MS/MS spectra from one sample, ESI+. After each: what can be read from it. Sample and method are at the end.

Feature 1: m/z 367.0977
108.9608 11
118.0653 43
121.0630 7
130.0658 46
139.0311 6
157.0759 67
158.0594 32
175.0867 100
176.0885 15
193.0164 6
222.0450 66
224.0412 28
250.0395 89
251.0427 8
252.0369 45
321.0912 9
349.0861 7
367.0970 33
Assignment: Small ions: 157.0759 C10H9N2+, 130.0658 C9H8N+, 118.0653 C8H8N+. Commonly read as 130.0658 (indole methylene), though other structures fit. Eluted at 4.0 min.

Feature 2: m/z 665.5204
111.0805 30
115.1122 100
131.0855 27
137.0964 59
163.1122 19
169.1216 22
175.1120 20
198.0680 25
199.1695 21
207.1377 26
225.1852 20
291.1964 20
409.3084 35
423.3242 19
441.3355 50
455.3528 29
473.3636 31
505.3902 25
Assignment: Small ions: 163.1122 C11H15O+, 137.0964 C9H13O+, 131.0855 C10H11+, 115.1122 C7H15O+. Eluted at 6.4 min.

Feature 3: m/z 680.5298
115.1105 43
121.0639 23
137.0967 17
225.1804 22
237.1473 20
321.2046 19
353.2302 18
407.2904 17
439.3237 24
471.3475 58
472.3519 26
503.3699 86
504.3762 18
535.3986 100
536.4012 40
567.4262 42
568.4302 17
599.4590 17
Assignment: Small ions: 137.0967 C9H13O+. Eluted at 7.1 min.

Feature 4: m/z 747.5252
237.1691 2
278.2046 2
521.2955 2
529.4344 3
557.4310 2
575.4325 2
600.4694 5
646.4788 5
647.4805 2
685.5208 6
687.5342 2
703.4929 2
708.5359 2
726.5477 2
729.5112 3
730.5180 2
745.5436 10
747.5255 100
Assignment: Precursor loses H2O to 729.5112. Eluted at 7.0 min.

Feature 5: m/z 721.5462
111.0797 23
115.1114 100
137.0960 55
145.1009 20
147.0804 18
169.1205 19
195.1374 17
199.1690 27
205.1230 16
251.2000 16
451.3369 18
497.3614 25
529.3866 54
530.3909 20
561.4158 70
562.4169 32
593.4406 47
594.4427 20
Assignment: Small ions: 145.1009 C11H13+. Eluted at 7.3 min.

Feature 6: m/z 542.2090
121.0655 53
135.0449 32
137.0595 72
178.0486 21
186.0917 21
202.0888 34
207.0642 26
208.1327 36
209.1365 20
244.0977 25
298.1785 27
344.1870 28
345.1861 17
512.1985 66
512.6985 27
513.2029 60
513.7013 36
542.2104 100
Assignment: Precursor loses CH2O to 512.1985. Small ions: 121.0655 C8H9O+. Eluted at 7.4 min.

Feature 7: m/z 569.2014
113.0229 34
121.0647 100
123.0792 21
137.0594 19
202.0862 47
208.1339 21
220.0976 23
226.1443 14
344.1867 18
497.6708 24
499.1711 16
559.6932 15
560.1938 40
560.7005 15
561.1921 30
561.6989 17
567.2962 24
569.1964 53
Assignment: Small ions: 113.0229 C5H5O3+. Eluted at 6.9 min.

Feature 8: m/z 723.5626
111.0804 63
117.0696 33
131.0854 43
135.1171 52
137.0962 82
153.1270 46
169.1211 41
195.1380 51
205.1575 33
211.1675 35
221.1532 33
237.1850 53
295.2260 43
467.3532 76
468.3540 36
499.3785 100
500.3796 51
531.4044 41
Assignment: Small ions: 135.1171 C10H15+, 131.0854 C10H11+, 117.0696 C9H9+. Eluted at 6.2 min.

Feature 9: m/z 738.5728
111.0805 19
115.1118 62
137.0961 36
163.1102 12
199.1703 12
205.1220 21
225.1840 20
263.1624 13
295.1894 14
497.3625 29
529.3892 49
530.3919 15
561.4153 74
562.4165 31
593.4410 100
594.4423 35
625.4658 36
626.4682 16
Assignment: Unassigned. Eluted at 7.3 min.

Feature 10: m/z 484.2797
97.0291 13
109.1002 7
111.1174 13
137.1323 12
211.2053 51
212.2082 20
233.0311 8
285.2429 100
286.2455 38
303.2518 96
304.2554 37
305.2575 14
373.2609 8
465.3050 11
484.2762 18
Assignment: Small ions: 137.1323 C10H17+, 111.1174 C8H15+, 97.0291 C5H5O2+. Eluted at 4.5 min.

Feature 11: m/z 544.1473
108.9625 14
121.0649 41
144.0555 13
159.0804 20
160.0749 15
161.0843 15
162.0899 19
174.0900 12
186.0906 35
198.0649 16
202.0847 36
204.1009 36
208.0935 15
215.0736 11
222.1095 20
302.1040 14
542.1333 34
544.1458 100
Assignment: Unassigned. Eluted at 3.8 min.

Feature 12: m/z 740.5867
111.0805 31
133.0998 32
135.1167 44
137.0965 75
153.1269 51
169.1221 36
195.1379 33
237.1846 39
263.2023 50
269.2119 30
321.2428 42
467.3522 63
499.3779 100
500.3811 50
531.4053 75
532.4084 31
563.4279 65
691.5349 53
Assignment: Small ions: 137.0965 C9H13O+, 135.1167 C10H15+. Eluted at 6.3 min.

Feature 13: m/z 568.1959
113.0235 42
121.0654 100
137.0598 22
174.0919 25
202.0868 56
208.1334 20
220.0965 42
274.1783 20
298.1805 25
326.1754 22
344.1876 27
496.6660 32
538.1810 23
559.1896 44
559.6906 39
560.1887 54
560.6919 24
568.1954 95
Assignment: Small ions: 121.0654 C8H9O+, 113.0235 C5H5O3+. Eluted at 7.0 min.

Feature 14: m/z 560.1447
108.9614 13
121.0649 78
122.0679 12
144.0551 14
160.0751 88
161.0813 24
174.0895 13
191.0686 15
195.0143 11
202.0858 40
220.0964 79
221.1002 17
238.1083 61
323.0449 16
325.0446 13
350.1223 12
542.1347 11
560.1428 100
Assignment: Precursor loses H2O to 542.1347. Small ions: 144.0551 C8H6N3+. Eluted at 3.9 min.

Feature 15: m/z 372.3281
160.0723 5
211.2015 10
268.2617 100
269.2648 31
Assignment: Best ion formula, uncertain: C21H43N2O3+. What was isolated is the M+1 isotope of that ion. Eluted at 3.8 min.

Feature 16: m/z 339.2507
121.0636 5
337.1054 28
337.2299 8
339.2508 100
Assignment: Best ion formula, uncertain: C18H36NaO4+. Eluted at 4.3 min.

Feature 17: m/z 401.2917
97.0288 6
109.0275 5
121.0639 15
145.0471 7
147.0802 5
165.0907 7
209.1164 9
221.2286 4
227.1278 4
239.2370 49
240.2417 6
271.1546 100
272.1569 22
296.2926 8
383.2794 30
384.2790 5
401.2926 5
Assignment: Best ion formula, uncertain: C22H41O6+. Eluted at 5.6 min.
Peak formulas, by exact mass: 97.0288 C5H5O2+ | 109.0275 C6H5O2+ | 121.0639 C8H9O+ | 147.0802 C10H11O+ | 165.0907 C10H13O2+ | 209.1164 C12H17O3+ | 227.1278 C12H19O4+ | 239.2370 C16H31O+ | 271.1546 C14H23O5+ | 383.2794 C22H39O5+ loss of H2O | 401.2926 C22H41O6+ (precursor)

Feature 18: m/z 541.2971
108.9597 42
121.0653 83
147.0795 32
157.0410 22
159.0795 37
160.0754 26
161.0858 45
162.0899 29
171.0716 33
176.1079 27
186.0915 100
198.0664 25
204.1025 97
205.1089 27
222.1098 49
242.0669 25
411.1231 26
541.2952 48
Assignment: Small ions: 121.0653 C8H9O+. Eluted at 3.6 min.

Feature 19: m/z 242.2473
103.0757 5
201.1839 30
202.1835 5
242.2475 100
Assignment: Best ion formula, uncertain: C15H32NO+. A better scan would help confirm this. Eluted at 6.3 min.

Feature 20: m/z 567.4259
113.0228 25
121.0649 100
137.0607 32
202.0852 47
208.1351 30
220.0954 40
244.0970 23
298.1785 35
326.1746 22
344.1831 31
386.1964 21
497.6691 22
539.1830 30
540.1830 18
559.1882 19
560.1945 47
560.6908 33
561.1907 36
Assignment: Small ions: 137.0607 C8H9O2+, 113.0228 C5H5O3+. Eluted at 6.9 min.

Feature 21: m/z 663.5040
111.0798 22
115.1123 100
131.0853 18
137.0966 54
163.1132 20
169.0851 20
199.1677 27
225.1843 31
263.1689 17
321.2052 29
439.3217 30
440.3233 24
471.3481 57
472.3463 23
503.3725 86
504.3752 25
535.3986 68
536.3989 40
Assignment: Small ions: 137.0966 C9H13O+, 131.0853 C10H11+, 115.1123 C7H15O+. Eluted at 7.1 min.

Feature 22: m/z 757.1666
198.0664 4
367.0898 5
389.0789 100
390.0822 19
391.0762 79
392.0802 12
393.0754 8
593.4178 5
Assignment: Candidate ion formulas, none certain: C22H38N4O23P+ (95% of fragment height). Eluted at 4.1 min.

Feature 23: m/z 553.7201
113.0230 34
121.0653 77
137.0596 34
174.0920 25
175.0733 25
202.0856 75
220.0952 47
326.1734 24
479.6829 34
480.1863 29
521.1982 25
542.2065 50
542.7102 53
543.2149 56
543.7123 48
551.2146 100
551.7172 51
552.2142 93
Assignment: Small ions: 121.0653 C8H9O+, 113.0230 C5H5O3+. Eluted at 6.7 min.

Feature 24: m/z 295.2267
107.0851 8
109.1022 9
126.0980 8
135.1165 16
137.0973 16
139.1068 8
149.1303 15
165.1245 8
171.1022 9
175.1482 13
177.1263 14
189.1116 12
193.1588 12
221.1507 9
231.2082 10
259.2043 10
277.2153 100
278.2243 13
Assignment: Composition C18H31O3+; not identified further. Eluted at 4.2 min.
Peak formulas, by exact mass: 107.0851 C8H11+ | 109.1022 C8H13+ | 135.1165 C10H15+ | 171.1022 C9H15O3+ | 175.1482 C13H19+ | 177.1263 C12H17O+ | 193.1588 C13H21O+ | 259.2043 C18H27O+ loss of 2 H2O | 277.2153 C18H29O2+ loss of H2O | 278.2243 C18H30O2+•

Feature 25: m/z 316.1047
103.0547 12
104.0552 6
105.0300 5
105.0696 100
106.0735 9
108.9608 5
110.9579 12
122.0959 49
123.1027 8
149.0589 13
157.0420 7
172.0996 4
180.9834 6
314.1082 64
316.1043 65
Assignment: Small ions: 122.0959 C8H12N+, 105.0696 C8H9+, 103.0547 C8H7+. Eluted at 4.9 min.

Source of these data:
Species: Cyanobacteria
Mass spectrometer: maXis
Study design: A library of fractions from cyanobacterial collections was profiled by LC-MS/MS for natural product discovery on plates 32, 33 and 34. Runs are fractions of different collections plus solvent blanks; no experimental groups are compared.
Data set: Cyanobacteria Plate 32 33 34
